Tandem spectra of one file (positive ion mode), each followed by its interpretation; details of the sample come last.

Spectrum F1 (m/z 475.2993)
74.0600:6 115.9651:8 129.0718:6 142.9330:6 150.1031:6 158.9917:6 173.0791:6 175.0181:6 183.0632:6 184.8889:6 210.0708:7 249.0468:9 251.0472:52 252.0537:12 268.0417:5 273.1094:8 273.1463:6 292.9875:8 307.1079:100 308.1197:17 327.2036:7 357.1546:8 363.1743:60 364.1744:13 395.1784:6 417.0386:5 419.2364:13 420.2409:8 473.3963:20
Neutral losses: C4H8 to 419.2364. Tentatively bis(2,4-ditert-butylphenyl) hydrogen phosphate, CC(C)(C)c1ccc(OP(=O)(O)Oc2ccc(C(C)(C)C)cc2C(C)(C)C)c(C(C)(C)C)c1 (C28H43O4P, [M+H]+). Likely class: Organic phosphoric acids and derivatives. This scan alone may not settle the call. RT 9.3 min.
Ranked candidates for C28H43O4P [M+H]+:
  bis(2,4-ditert-butylphenyl) hydrogen phosphate, CC(C)(C)c1ccc(OP(=O)(O)Oc2ccc(C(C)(C)C)cc2C(C)(C)C)c(C(C)(C)C)c1, p=0.52
  not listed, p=0.48

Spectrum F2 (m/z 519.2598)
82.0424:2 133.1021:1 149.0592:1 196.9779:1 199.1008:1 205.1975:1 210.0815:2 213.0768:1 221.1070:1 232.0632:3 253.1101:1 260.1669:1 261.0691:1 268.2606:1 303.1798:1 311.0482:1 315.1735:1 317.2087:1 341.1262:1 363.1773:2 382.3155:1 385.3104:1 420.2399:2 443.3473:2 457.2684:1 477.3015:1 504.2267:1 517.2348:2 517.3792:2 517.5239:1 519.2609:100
Ion formula probably C24H40N4NaO5S+. Another ion of the same compound would help confirm this. RT 9.5 min.

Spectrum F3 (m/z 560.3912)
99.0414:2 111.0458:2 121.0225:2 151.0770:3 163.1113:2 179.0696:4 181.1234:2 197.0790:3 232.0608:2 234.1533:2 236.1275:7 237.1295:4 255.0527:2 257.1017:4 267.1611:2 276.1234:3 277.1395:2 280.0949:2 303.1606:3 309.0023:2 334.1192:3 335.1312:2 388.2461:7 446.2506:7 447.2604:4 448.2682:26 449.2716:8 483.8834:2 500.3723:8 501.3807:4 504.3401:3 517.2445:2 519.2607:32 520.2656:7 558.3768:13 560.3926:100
Ion formula probably C33H54NO6+. This scan alone may not settle the call. RT 9.7 min.

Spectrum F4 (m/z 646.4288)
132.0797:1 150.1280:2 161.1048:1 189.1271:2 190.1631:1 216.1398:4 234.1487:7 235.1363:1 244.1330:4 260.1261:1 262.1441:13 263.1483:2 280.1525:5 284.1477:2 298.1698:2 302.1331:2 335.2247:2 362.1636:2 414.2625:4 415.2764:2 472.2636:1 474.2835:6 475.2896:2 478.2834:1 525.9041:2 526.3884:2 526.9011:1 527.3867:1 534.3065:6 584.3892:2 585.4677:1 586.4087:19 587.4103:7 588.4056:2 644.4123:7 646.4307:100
Neutral losses: C2H4O2 to 586.4087. Ion C35H61NNaO8+, likely [M+Na]+ of C35H61NO8; structure open. This scan alone may not settle the call. RT 9.8 min.

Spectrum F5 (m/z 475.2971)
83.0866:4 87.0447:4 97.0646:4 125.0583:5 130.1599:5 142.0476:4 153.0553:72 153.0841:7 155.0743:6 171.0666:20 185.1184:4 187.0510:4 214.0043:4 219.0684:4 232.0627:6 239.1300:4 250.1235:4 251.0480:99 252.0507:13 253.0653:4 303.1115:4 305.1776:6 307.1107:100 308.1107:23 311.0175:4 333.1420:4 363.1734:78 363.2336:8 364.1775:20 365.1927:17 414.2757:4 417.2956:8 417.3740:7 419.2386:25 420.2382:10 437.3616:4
Ion formula probably C28H44O4P+. This scan alone may not settle the call. RT 9.8 min.

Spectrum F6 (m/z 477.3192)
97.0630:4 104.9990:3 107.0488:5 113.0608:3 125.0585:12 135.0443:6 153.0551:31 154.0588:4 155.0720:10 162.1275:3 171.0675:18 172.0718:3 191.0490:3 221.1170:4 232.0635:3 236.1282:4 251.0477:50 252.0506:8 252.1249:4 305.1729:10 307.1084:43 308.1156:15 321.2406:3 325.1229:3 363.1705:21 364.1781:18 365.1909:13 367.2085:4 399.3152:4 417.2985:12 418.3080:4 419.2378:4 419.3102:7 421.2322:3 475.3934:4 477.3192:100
Neutral losses: C2H4O2 to 417.2985. Ion formula probably C26H46NaO6+. This scan alone may not settle the call. RT 9.8 min.

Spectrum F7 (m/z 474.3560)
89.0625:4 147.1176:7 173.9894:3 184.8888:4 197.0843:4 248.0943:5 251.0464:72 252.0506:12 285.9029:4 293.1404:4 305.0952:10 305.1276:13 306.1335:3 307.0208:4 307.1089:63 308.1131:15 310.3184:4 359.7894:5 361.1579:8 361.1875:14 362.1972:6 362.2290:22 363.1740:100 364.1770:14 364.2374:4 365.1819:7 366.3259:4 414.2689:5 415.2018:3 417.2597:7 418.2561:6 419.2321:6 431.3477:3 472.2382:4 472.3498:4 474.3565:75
Ion formula probably C29H48NO4+. This scan alone may not settle the call. Much of the strong signal is not assigned to this ion. RT 9.9 min.

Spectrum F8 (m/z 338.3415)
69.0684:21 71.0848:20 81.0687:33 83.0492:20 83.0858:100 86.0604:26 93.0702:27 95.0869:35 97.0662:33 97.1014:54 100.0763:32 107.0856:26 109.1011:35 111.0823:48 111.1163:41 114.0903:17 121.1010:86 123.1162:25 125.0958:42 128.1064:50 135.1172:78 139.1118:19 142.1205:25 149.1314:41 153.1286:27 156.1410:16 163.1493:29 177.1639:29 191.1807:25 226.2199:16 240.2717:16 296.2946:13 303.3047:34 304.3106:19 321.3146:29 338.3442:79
Neutral losses: NH3 to 321.3146, H2O + NH3 to 303.3047, C3H6 to 296.2946. Small ions: 135.1172 C10H15+, 121.1010 C9H13+, 111.1163 C8H15+, 109.1011 C8H13+, 100.0763 C5H10NO+, 97.1014 C7H13+, 93.0702 C7H9+, 83.0858 C6H11+. Formula candidates: C22H44NO+ 0.76. Top candidate: [M+H]+ of C22H43NO. RT 9.9 min.

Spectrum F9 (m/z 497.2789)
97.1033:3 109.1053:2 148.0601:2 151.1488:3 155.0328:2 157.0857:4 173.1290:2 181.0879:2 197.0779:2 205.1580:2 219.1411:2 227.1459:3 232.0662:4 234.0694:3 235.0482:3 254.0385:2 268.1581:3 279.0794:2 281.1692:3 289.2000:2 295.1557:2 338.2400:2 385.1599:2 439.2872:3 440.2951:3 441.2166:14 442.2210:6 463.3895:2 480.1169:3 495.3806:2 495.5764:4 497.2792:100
Neutral losses: C4H8 to 441.2166. Tentatively Cc1c(C)c(S(=O)(=O)NC(N)=NCCCC(N)C(=O)OC(C)(C)C)c(C)c2c1OC(C)(C)CC2 (C24H40N4O5S, [M+H]+). This scan alone may not settle the call. RT 10.1 min.
Ranked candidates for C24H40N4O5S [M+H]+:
  Cc1c(C)c(S(=O)(=O)NC(N)=NCCCC(N)C(=O)OC(C)(C)C)c(C)c2c1OC(C)(C)CC2, p=0.51
  Cc1c(C)c(S(=O)(=O)NC(N)=NCCCCNC(=O)OC(C)(C)C)c(C)c2c1OC(C)(C)CC2, p=0.04
  not listed, p=0.45

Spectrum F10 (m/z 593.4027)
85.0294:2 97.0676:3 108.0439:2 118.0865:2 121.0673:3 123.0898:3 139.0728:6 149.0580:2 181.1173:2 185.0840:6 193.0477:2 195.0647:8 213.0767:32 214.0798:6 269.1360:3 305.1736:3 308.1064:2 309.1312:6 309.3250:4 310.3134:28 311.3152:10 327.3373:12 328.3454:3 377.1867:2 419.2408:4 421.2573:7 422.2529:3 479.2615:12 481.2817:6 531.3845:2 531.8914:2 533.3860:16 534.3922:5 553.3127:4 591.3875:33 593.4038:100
Assigned ions: 533.3860 C32H53O6+, 479.2615 C24H40NaO8+, 213.0767 C10H13O5+. Ion formula probably C32H58NaO8+. RT 10.2 min.

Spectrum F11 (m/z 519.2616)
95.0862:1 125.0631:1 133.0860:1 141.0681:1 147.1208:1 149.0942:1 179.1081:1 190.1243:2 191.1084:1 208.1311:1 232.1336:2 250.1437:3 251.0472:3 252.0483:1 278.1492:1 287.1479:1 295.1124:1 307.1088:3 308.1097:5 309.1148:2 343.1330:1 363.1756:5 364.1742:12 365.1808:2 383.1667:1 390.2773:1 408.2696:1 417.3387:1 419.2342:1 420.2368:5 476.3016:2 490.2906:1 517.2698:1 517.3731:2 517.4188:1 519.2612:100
Small ions: 133.0860 C6H13O3+, 95.0862 C7H11+. RT 10.2 min.

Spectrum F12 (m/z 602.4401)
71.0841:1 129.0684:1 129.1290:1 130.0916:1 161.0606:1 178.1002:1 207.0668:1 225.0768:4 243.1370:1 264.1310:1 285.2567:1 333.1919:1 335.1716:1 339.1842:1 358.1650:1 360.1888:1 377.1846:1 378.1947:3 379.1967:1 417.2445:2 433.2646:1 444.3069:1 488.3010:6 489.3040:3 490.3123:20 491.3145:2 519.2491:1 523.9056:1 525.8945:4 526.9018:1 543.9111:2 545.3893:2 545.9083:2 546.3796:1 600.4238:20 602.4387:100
Ion formula probably C34H61NNaO6+. This scan alone may not settle the call. RT 10.3 min.

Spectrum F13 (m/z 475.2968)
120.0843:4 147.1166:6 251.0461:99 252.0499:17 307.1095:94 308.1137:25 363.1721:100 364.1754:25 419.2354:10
Neutral losses: C4H8 to 419.2354. Peaks explained: 419.2354 C24H36O4P+, 363.1721 C20H28O4P+, 307.1095 C16H20O4P+, 251.0461 C12H12O4P+. Ion C28H44O4P+, likely [M+H]+ of C28H43O4P; structure open. Likely class: Organic phosphoric acids and derivatives. RT 10.4 min.
Ranked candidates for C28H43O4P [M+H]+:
  bis(2,4-ditert-butylphenyl) hydrogen phosphate, CC(C)(C)c1ccc(OP(=O)(O)Oc2ccc(C(C)(C)C)cc2C(C)(C)C)c(C(C)(C)C)c1, p=0.30
  bis(2,6-ditert-butylphenyl) hydrogen phosphate, CC(C)(C)c1cccc(C(C)(C)C)c1OP(=O)(O)Oc1c(C(C)(C)C)cccc1C(C)(C)C, p=0.07
  CC(C)(C)CC(C)(C)c1ccc(OP(=O)(O)Oc2ccc(C(C)(C)CC(C)(C)C)cc2)cc1, p=0.04
  bis(3,5-ditert-butylphenyl) hydrogen phosphate, CC(C)(C)c1cc(OP(=O)(O)Oc2cc(C(C)(C)C)cc(C(C)(C)C)c2)cc(C(C)(C)C)c1, p=0.03
  not listed, p=0.56

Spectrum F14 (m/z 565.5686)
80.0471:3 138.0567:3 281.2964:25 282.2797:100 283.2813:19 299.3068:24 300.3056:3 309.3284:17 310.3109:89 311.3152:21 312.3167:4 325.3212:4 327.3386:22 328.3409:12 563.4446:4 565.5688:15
Likely N-[2-(hexadecanoylamino)ethyl]octadecanamide, CCCCCCCCCCCCCCCCCC(=O)NCCNC(=O)CCCCCCCCCCCCCCC or a close isomer (C36H72N2O2, [M+H]+). RT 10.6 min.
Ranked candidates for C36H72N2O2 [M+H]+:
  N-[2-(hexadecanoylamino)ethyl]octadecanamide, CCCCCCCCCCCCCCCCCC(=O)NCCNC(=O)CCCCCCCCCCCCCCC, p=0.72
  not listed, p=0.28

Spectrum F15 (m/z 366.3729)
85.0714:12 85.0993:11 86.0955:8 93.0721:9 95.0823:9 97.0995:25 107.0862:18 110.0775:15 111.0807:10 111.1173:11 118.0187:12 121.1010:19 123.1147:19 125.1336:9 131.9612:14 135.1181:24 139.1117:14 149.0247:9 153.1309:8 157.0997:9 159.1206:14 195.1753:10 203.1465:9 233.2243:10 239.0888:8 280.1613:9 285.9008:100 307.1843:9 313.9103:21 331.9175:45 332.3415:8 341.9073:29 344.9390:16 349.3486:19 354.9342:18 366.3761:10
Ion formula probably C24H48NO+. Much of the strong signal is not assigned to this ion. RT 10.7 min.

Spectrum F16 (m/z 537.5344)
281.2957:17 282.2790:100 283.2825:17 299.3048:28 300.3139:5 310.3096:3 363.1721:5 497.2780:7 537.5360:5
Fragments: 299.3048 C18H39N2O+, 282.2790 C18H36NO+, 281.2957 C18H37N2+. [M+H]+ of C34H68N2O2; a weak lead is N-[2-(hexadecanoylamino)ethyl]hexadecanamide, CCCCCCCCCCCCCCCC(=O)NCCNC(=O)CCCCCCCCCCCCCCC or something close to it. Likely class: Fatty Acyls. RT 10.7 min.
Ranked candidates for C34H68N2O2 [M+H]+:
  N-[2-(hexadecanoylamino)ethyl]hexadecanamide, CCCCCCCCCCCCCCCC(=O)NCCNC(=O)CCCCCCCCCCCCCCC, p=0.67
  not listed, p=0.33

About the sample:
Mass spectrometer: impact
Time: 72 h
Setting: static 24-well plate, 37 C
Run type: medium control
Medium: LB
Study: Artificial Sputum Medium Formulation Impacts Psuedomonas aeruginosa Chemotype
Tags: artificial sputum medium, ASM, Biofilm
